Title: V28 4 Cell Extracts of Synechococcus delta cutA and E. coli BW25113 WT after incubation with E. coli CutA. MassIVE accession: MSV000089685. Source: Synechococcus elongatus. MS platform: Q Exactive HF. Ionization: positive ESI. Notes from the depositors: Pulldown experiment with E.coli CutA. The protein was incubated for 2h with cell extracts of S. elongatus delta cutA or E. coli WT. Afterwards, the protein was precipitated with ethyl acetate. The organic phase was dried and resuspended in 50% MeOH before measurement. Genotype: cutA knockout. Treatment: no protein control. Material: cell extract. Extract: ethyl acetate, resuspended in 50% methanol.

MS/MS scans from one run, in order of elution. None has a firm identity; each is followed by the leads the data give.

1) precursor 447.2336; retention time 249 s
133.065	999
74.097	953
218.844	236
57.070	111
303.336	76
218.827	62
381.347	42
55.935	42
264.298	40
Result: By mass alone: 74.097 C4H12N+, 57.070 C4H9+. Ranked ion formulas (unconfirmed): C20H35N2O9+, score 0.43. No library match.

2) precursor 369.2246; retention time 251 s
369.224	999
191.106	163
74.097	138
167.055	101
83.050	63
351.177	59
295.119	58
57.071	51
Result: Ion formula C18H34NaO6+; adduct and structure open. This ion alone may not settle the call.

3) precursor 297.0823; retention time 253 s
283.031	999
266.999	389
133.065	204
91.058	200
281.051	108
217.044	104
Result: Likely metal adduct ion. Estimated probability 0.52.

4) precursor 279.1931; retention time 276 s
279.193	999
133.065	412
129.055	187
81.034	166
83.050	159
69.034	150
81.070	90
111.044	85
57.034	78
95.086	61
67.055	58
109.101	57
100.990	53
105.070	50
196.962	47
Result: Ion formula C15H28NaO3+; adduct and structure open. This ion alone may not settle the call. Estimated probability 0.98.
Peaks:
279.193 = C15H28NaO3+ precursor
129.055 = C6H9O3+
111.044 = C6H7O2+
109.101 = C8H13+
105.070 = C8H9+
95.086 = C7H11+
83.050 = C5H7O+
81.070 = C6H9+
81.034 = C5H5O+
69.034 = C4H5O+
67.055 = C5H7+
57.034 = C3H5O+

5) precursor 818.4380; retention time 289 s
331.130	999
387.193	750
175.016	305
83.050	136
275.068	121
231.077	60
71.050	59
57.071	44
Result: By mass alone: 83.050 C5H7O+, 71.050 C4H7O+. No formula scored well. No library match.

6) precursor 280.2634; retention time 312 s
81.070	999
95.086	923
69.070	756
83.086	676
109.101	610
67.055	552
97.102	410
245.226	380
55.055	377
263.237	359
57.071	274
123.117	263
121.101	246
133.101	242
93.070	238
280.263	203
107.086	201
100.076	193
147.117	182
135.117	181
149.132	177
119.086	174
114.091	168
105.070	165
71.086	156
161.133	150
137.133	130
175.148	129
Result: Tentatively the lipid FA 18:2 amide (C18H33NO, [M+H]+). Estimated probability 0.66.
Peaks:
280.263 = C18H34NO+ precursor
263.237 = C18H31O+
245.226 = C18H29+
149.132 = C11H17+
147.117 = C11H15+
137.133 = C10H17+
135.117 = C10H15+
133.101 = C10H13+
123.117 = C9H15+
121.101 = C9H13+
119.086 = C9H11+
114.091 = C6H12NO+
109.101 = C8H13+
107.086 = C8H11+
105.070 = C8H9+
100.076 = C5H10NO+
97.102 = C7H13+
95.086 = C7H11+
93.070 = C7H9+
83.086 = C6H11+
81.070 = C6H9+
71.086 = C5H11+
69.070 = C5H9+
67.055 = C5H7+
57.071 = C4H9+
55.055 = C4H7+

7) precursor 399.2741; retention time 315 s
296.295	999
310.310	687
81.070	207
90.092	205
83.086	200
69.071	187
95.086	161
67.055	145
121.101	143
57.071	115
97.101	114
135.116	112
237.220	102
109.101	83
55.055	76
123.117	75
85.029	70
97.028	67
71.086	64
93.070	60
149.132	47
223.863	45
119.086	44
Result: Best ion formula, uncertain: C22H39O6+. Some main peaks are unassigned, so the spectrum may be mixed.

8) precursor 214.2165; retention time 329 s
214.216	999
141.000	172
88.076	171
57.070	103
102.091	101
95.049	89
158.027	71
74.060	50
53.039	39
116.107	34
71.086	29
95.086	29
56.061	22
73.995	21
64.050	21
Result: Likely formula C13H27NO ([M+H]+, ion C13H28NO+). Estimated probability 0.98.
Peaks:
214.216 = C13H28NO+ precursor
116.107 = C6H14NO+
102.091 = C5H12NO+
95.086 = C7H11+
88.076 = C4H10NO+
74.060 = C3H8NO+
71.086 = C5H11+
57.070 = C4H9+
53.039 = C4H5+
Possible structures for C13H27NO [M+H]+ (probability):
Tridecanamide, CCCCCCCCCCCCC(N)=O 0.50
none of these 0.50

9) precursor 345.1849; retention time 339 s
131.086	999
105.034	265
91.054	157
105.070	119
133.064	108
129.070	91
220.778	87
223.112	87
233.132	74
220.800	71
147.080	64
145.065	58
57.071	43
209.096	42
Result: Best ion formula, uncertain: C24H25O2+. Estimated probability 0.84.
Peaks:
223.112 = C16H15O+
209.096 = C15H13O+
147.080 = C10H11O+
145.065 = C10H9O+
133.064 = C9H9O+
131.086 = C10H11+
129.070 = C10H9+
105.070 = C8H9+
105.034 = C7H5O+
91.054 = C7H7+
57.071 = C4H9+

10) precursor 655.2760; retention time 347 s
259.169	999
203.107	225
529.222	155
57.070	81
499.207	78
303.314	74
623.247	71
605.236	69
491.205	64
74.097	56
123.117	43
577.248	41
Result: Best ion formula, uncertain: C36H39N4O8+. Estimated probability 0.70.
Peaks:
259.169 = C17H23O2+
203.107 = C13H15O2+
123.117 = C9H15+
74.097 = C4H12N+
57.070 = C4H9+

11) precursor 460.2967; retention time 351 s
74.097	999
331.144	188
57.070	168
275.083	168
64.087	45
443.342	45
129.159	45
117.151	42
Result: By mass alone: 74.097 C4H12N+, 57.070 C4H9+. Ranked ion formulas (unconfirmed): C29H38N3O2+, score 0.09. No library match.

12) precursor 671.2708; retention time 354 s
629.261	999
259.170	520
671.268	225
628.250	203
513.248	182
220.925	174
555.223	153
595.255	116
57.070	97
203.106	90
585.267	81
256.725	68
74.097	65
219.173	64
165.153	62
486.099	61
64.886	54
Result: Mass differences fit C2H2O to 629.261. By mass alone: 74.097 C4H12N+, 57.070 C4H9+. No formula scored well. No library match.

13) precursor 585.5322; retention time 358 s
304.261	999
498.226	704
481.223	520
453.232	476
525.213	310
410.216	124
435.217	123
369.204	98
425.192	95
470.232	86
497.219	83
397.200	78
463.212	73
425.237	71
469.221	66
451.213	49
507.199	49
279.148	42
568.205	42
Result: Ion formula C36H70N2NaO2+; adduct and structure open. This ion alone may not settle the call. Some main peaks are unassigned, so the spectrum may be mixed.

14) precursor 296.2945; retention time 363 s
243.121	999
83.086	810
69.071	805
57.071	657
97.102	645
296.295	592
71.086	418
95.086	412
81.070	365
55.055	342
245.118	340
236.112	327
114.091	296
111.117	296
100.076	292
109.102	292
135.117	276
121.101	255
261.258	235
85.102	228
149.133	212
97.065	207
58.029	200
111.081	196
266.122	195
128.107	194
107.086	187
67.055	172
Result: Ion formula C19H38NO+; adduct and structure open. Class: Fatty Acyls. Estimated probability 1.00.
Peaks:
296.295 = C19H38NO+ precursor
261.258 = C19H33+
149.133 = C11H17+
135.117 = C10H15+
128.107 = C7H14NO+
121.101 = C9H13+
114.091 = C6H12NO+
111.117 = C8H15+
111.081 = C7H11O+
109.102 = C8H13+
107.086 = C8H11+
100.076 = C5H10NO+
97.102 = C7H13+
97.065 = C6H9O+
95.086 = C7H11+
85.102 = C6H13+
83.086 = C6H11+
81.070 = C6H9+
71.086 = C5H11+
69.071 = C5H9+
67.055 = C5H7+
58.029 = C2H4NO+
57.071 = C4H9+
55.055 = C4H7+

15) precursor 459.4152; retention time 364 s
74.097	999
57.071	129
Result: By mass alone: 74.097 C4H12N+. Ranked ion formulas (unconfirmed): C26H55N2O4+, score 0.12. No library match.

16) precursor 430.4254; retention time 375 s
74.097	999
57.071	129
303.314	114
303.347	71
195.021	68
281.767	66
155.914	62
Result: By mass alone: 74.097 C4H12N+. Ranked ion formulas (unconfirmed): C26H56NO3+, score 0.46. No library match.

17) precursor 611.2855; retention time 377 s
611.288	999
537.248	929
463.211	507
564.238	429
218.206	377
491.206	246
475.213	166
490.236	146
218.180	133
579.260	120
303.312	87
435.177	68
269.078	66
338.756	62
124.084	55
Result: Likely formula C35H38N4O6 ([M+H]+, ion C35H39N4O6+). Class: Tetrapyrroles and derivatives. Estimated probability 0.91.
Peaks:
611.288 = C35H39N4O6+ precursor
579.260 = C34H35N4O5+
564.238 = C33H32N4O5+•
491.206 = C27H29N3O6+•
463.211 = C26H29N3O5+•
269.078 = C11H13N2O6+
Possible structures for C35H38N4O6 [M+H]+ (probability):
CCC1c2cc3[nH]c4c(c3C)C(=O)C(C(=O)OC)c4c3nc(cc4[nH]c(cc(n2)C1C)c(C(C)=O)c4C)C(C)C3CCC(=O)O 0.41
CCc1c(C=O)c2[nH]c1=Cc1[nH]c3c(c1C)C(=O)C(C(=O)OC)C3=C1NC(=Cc3[nH]c(c(C)c3C)C=2)C(C)C1CCC(=O)OC 0.07
CCc1c(C)c2[nH]c1=Cc1[nH]c3c(c1C)C(=O)C(C(=O)OC)C3=C1NC(=Cc3[nH]c(c(C=O)c3C)C=2)C(C)C1CCC(=O)OC 0.04
CCc1c2[nH]c(c1C)C=C1NC(=C3c4[nH]c(c(C)c4C(=O)C3C(=O)OC)C=c3[nH]c(c(C=O)c3CC)=C2)C(CCC(=O)O)C1C 0.04
none of these 0.44

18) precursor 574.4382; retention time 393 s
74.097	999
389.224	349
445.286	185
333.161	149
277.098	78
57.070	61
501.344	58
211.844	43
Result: By mass alone: 74.097 C4H12N+, 57.070 C4H9+. No formula scored well. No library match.

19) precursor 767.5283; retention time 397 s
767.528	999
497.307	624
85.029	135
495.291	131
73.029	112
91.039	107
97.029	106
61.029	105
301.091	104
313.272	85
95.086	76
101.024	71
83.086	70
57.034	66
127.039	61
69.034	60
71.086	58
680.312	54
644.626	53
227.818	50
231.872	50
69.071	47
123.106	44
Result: By mass alone: 127.039 C6H7O3+, 101.024 C4H5O3+, 97.029 C5H5O2+, 95.086 C7H11+, 91.039 C3H7O3+, 85.029 C4H5O2+, 83.086 C6H11+, 73.029 C3H5O2+, 71.086 C5H11+, 69.034 C4H5O+, 57.034 C3H5O+. No formula scored well. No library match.
